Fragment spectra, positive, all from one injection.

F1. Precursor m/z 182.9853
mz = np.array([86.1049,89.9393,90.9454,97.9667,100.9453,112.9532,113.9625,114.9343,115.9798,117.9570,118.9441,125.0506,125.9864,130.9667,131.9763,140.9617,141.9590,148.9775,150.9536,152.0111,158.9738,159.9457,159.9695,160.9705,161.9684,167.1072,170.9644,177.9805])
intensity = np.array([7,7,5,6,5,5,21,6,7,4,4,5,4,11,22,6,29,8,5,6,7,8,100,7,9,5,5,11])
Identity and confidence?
Likely inorganic or metal-containing ion. (p = 0.80). RT = 0.3 min

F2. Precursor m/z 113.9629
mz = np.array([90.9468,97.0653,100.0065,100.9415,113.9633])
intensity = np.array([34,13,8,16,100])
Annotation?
Likely inorganic or metal-containing ion. A better scan would help confirm this. (p = 0.73). RT = 1.5 min

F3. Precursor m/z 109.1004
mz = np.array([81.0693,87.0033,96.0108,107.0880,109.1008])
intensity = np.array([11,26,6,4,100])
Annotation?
Best ion formula, uncertain: C8H13+. A better scan would help confirm this. RT = 2.2 min

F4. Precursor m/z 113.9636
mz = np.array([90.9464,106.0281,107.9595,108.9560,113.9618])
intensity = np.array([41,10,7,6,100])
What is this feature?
Reads as iron adduct ion (FeC2H4NO+). A better scan would help confirm this. (p = 0.94). RT = 2.0 min

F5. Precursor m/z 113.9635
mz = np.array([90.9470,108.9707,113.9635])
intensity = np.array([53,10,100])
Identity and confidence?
Reads as iron adduct ion (FeC2H4NO+). A better scan would help confirm this. (p = 0.94). RT = 2.0 min

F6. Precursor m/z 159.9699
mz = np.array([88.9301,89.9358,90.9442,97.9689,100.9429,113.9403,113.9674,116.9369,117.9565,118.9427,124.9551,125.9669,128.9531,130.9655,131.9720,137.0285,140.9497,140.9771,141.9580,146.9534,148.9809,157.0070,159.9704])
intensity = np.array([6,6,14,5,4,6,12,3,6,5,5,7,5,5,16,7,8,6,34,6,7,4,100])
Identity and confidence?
Best ion formula, uncertain: C4H2NO4S+. This spectrum alone may not be enough to confirm it. RT = 0.3 min

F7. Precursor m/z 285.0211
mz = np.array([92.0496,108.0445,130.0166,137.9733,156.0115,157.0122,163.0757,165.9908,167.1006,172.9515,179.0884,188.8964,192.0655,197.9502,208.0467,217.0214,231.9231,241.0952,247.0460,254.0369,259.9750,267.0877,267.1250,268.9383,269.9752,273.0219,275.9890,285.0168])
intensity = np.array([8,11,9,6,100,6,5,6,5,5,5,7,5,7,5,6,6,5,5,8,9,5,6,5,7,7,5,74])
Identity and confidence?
Candidate ion formulas, none certain: C10H10ClN4O2S+ 0.14. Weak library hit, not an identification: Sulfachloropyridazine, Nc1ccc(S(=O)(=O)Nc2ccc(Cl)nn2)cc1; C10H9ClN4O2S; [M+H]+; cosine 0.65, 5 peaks. RT = 2.3 min

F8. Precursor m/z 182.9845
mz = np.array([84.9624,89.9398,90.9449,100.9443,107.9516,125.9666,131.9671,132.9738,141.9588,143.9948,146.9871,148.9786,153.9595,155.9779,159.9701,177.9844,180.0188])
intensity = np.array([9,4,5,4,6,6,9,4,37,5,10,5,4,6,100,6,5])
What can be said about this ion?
Likely inorganic or metal-containing ion. (p = 0.80). RT = 1.1 min

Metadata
Organism: Citrus medica
MS platform: maXis 4G
Strain: Citron
Material: leaf
Extract: ethanol
Study: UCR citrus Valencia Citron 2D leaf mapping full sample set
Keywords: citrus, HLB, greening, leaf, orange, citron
